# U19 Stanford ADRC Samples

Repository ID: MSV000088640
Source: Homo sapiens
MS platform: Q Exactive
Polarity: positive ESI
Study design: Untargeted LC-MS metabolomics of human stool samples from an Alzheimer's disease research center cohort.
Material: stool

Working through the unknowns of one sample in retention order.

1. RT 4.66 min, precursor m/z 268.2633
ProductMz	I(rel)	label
268.2635	100.0	precursor
69.0702	62.3	C5H9+
83.0856	49.8	C6H11+
226.2529	40.9	C15H32N+ (loss of C2H2O)
97.1013	35.8	C7H13+
57.0704	25.9	C4H9+
111.1170	24.4	C8H15+
90.9767	21.4
60.0449	18.3	C2H6NO+
109.1016	16.1	C8H13+
73.0287	14.5
73.0399	13.3
81.0702	10.9	C6H9+
95.0856	10.9	C7H11+
71.0858	10.6	C5H11+
125.1330	10.3	C9H17+
251.2000	9.8
55.0547	9.6	C4H7+
137.0963	8.2	C9H13O+
185.9053	8.1
85.1013	7.9	C6H13+
133.1015	7.9	C10H13+
169.8116	7.6
116.1350	6.7
55.0099	5.5
Best ion formula, uncertain: C17H34NO+.

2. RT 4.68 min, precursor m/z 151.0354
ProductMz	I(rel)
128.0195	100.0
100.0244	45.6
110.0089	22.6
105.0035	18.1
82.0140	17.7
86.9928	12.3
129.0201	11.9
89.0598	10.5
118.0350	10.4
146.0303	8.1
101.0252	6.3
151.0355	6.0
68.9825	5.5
Probably not a sample metabolite as such: magnesium adduct ion, MgC5H7N2O2+.

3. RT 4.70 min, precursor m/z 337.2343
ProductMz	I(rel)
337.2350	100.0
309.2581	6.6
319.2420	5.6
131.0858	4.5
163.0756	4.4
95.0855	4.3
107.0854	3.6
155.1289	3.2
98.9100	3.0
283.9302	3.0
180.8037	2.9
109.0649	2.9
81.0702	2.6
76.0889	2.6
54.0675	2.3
Best ion formula, uncertain: C18H34NaO4+. A better scan would help confirm this.

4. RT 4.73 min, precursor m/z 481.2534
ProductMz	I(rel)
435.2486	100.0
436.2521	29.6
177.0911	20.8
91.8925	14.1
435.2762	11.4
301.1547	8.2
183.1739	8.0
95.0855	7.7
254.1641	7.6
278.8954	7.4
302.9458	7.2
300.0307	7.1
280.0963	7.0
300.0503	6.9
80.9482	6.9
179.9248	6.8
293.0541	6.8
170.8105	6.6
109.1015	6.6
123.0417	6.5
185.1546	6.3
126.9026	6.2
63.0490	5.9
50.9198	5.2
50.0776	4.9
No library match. Formula: undetermined. Losses from the precursor: CH2O2 to 435.2486. Small ions: 109.1015 C8H13+, 95.0855 C7H11+.

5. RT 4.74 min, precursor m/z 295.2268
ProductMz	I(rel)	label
90.9767	100.0
71.0859	48.2	C5H11+
151.1119	36.6	C10H15O+
99.0806	33.8	C6H11O+
277.2162	28.4	C18H29O2+ (loss of H2O)
81.0701	28.0	C6H9+
95.0857	27.9	C7H11+
158.9643	27.3
163.1121	22.8	C11H15O+
135.1171	18.8	C10H15+
67.0546	17.9	C5H7+
295.2263	15.7	precursor
93.0701	15.1	C7H9+
121.1014	15.0	C9H13+
109.1014	13.4	C8H13+
147.1172	12.7	C11H15+
119.0857	12.7	C9H11+
107.0857	12.3	C8H11+
179.1436	12.0	C12H19O+
125.0965	11.7	C8H13O+
91.0543	11.6	C7H7+
97.1015	11.4	C7H13+
83.0857	10.8	C6H11+
55.0548	10.3	C4H7+
69.0702	9.9	C5H9+
133.1013	9.6	C10H13+
105.0702	9.4	C8H9+
123.0806	9.0	C8H11O+
Composition C18H31O3+; not identified further.

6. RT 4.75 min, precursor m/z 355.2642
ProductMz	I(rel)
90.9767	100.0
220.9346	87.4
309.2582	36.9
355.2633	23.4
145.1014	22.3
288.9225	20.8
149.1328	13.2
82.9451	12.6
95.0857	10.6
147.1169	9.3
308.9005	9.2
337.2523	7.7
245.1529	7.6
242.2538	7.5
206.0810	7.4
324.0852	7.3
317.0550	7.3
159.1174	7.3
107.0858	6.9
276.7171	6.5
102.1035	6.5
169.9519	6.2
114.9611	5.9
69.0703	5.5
Composition C24H35O2+; not identified further. Possibly formed in the source. Much of the strong signal is not assigned to this ion.

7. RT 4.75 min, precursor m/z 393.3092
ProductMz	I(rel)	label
393.3091	100.0	precursor
126.0529	64.0	C4H9NNaO2+
335.3035	52.0	C19H40N2NaO+ (loss of C2H2O2)
290.2456	46.4	C17H33NNaO+
268.2637	23.9	C17H34NO+
336.3070	11.7
291.2491	9.7
310.2607	7.2
269.2669	5.1
356.2665	4.8
145.1014	4.7	C11H13+
149.0235	3.0
311.2643	2.9
Likely Myristamidopropyl betaine, CCCCCCCCCCCCCC(=O)NCCC[N+](C)(C)CC(=O)[O-] or a close isomer (C21H42N2O3, [M+Na]+).
Candidates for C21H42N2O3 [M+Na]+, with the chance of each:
  Myristamidopropyl betaine, CCCCCCCCCCCCCC(=O)NCCC[N+](C)(C)CC(=O)[O-], p=71%
  none of these, p=29%

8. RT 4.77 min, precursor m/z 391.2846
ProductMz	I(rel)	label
149.0235	100.0	C8H5O3+
309.2578	86.9	C23H33+ (loss of CH6O4)
355.2635	51.6	C24H35O2+ (loss of 2 H2O)
145.1015	42.5	C11H13+
310.2612	23.5
337.2531	22.6	C24H33O+ (loss of 3 H2O)
373.2743	21.6	C24H37O3+ (loss of H2O)
126.0528	16.5
147.1171	16.2	C11H15+
71.0859	16.1	C5H11+
149.1328	15.0	C11H17+
290.2455	15.0
356.2671	13.6
335.3033	13.5
57.0704	11.8	C4H9+
109.1015	10.8	C8H13+
215.1797	10.4	C16H23+
199.1486	9.5	C15H19+
167.0341	9.5	C8H7O4+
213.1639	9.5	C16H21+
319.2422	9.1	C24H31+ (loss of H8O4)
150.0271	8.7
119.0859	8.1	C9H11+
107.0857	8.0	C8H11+
81.0701	8.0	C6H9+
201.1640	8.0	C15H21+
227.1796	7.5	C17H23+
95.0856	7.2	C7H11+
Likely 12-Ketolithocholic acid, CC(CCC(=O)O)C1CCC2C3CCC4CC(O)CCC4(C)C3CC(=O)C12C or a close isomer (C24H38O4, [M+H]+).
Candidates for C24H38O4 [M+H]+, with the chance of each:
  12-Ketolithocholic acid, CC(CCC(=O)O)C1CCC2C3CCC4CC(O)CCC4(C)C3CC(=O)C12C, p=28%
  3beta-Hydroxy-11-oxo-5beta-cholan-24-oic Acid, CC(CCC(=O)O)C1CCC2C3CCC4CC(O)CCC4(C)C3C(=O)CC12C, p=12%
  3alpha,7beta-Dihydroxy-5beta-chol-22-en-24-oic Acid, CC(C=CC(=O)O)C1CCC2C3C(O)CC4CC(O)CCC4(C)C3CCC12C, p=6%
  7beta-Hydroxy-12-oxo-5beta-cholan-24-oic Acid, CC(CCC(=O)O)C1CCC2C3C(O)CC4CCCCC4(C)C3CC(=O)C12C, p=5%
  none of these, p=49%

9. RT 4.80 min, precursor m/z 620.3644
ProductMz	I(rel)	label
227.1279	100.0	C12H19O4+
125.0964	54.1	C8H13O+
397.2222	33.6	C21H33O7+
97.1013	32.0	C7H13+
189.1125	31.5	C9H17O4+
415.2326	30.3	C21H35O8+
171.1018	19.5	C9H15O3+
228.1314	13.3
153.0911	12.7	C9H13O2+
245.1383	9.6	C12H21O5+
83.0858	8.1	C6H11+
107.0858	7.9	C8H11+
55.0548	6.2	C4H7+
398.2269	6.1
135.0808	6.1	C9H11O+
416.2366	6.0
79.0546	4.9	C6H7+
98.1048	4.4
81.0701	4.2	C6H9+
Best ion formula, uncertain: C30H54NO12+.

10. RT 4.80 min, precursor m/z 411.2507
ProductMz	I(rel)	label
411.2506	100.0	precursor
180.9899	18.9
195.1229	7.0
89.0596	6.5
133.0862	4.7
83.0855	2.7	C6H11+
69.0702	2.7	C5H9+
255.0627	2.7	C13H12NaO4+
367.1891	2.4	C21H28NaO4+ (loss of C3H8)
57.0704	2.2	C4H9+
292.8530	2.1
163.0753	2.0	C10H11O2+
80.0545	1.9
214.1153	1.9
112.9352	1.9
89.1231	1.8
82.0493	1.7
80.8925	1.6
C24H36NaO4+; most likely C24H36O4 as [M+Na]+. No structure assigned. This ion alone may not settle the call.

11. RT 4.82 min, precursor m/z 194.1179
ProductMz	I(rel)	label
194.1181	100.0	precursor
135.0443	48.0	C8H7O2+ (loss of C3H9N)
89.0598	33.4
135.1172	16.2	C10H15+ (loss of CHNO2)
58.0656	12.7	C3H8N+
130.0171	6.9
133.0863	6.9
93.0700	6.4	C7H9+
73.0287	4.3	C3H5O2+
136.0477	4.1
154.1230	3.7
149.9618	3.3
125.9645	3.3
107.0858	3.2	C8H11+ (loss of C3H5NO2)
136.1205	2.7
112.0063	2.6
87.0441	2.5	C4H7O2+
95.0855	2.3	C7H11+ (loss of C4H5NO2)
91.8922	2.3
113.9639	2.3
119.9516	2.2
109.9587	2.1
130.9086	2.1
176.0712	2.0
126.9722	2.0
131.9512	2.0
60.0448	2.0	C2H6NO+
Best ion formula, uncertain: C11H16NO2+.
Candidates, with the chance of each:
  (3-carboxyphenyl)methyl-trimethylazanium, C[N+](C)(C)Cc1cccc(C(=O)O)c1 as [M]+, p=30%
  (4-carboxyphenyl)methyl-trimethylazanium, C[N+](C)(C)Cc1ccc(C(=O)O)cc1 as [M]+, p=17%
  1,3-Benzodioxolylbutanamine, CCC(N)Cc1ccc2c(c1)OCO2 as [M+H]+, p=7%
  none of these, p=46%

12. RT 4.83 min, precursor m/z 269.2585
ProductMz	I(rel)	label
269.2583	100.0	precursor
73.0399	79.2	C2H5N2O+
83.0857	23.0	C6H11+
97.1013	19.4	C7H13+
61.0401	16.1
69.0703	15.7	C5H9+
226.2525	11.3	C15H32N+ (loss of HNCO)
57.0703	7.3	C4H9+
71.0858	7.1	C5H11+
109.1013	6.7	C8H13+
111.1169	6.0	C8H15+
55.0547	5.8	C4H7+
60.0448	5.7	C2H6NO+
81.0701	5.4	C6H9+
95.0855	5.1	C7H11+
135.0031	4.7
121.1013	4.1	C9H13+
C16H33N2O+; most likely C16H32N2O as [M+H]+. No structure assigned.

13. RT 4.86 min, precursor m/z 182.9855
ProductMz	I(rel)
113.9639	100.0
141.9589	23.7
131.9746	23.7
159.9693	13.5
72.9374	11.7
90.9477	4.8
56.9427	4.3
Reads as inorganic or metal-containing ion.

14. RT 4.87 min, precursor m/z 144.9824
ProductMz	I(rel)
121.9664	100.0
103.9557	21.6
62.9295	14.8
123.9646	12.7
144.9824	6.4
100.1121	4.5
Reads as inorganic or metal-containing ion.

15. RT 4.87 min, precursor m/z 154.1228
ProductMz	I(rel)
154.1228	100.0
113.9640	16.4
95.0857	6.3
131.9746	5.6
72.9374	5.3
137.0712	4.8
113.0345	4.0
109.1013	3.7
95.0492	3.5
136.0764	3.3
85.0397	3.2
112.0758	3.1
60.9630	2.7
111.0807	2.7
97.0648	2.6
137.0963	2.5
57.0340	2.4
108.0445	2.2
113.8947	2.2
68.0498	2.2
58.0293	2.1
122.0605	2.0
Best ion formula, uncertain: C9H16NO+.

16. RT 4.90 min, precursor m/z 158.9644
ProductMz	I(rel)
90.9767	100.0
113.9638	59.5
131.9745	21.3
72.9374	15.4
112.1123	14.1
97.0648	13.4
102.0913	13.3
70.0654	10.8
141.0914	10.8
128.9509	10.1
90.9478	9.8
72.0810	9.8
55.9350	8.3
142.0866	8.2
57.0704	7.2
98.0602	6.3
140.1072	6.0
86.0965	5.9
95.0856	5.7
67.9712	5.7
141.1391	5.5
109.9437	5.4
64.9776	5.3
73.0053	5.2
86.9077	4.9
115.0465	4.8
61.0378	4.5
Reads as inorganic or metal-containing ion.

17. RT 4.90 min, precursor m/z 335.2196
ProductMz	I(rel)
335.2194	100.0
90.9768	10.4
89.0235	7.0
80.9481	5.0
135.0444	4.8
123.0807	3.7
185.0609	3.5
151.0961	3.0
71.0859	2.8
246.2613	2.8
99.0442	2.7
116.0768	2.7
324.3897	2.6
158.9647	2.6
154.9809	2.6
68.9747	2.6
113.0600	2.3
Composition C18H32NaO4+; not identified further. A better scan would help confirm this.

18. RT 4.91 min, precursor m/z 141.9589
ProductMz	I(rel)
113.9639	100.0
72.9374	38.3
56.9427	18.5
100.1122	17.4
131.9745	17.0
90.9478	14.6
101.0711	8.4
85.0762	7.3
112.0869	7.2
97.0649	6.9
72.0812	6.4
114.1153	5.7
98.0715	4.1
Reads as inorganic or metal-containing ion.

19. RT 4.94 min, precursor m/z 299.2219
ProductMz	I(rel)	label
282.2793	100.0
89.0598	40.7
57.0704	21.4	C4H9+
95.0857	18.8	C7H11+
121.1014	16.2	C9H13+
133.0863	13.6
283.1755	13.4
81.0701	13.2	C6H9+
91.8920	12.1
97.0650	11.8	C6H9O+
69.0702	10.9	C5H9+
109.1014	10.6	C8H13+
83.0858	10.1	C6H11+
169.0503	9.8
97.1013	9.6	C7H13+
227.0702	9.5
100.0757	9.5
281.2119	7.7	C17H29O3+ (loss of H2O)
71.0858	6.8	C5H11+
58.0655	6.7
113.0960	6.4	C7H13O+
254.3127	6.4
189.0910	6.4
85.1011	6.4	C6H13+
86.0601	6.3
107.0856	6.0	C8H11+
93.0019	5.8
248.2351	5.8
C17H31O4+; most likely C17H30O4 as [M+H]+. No structure assigned.
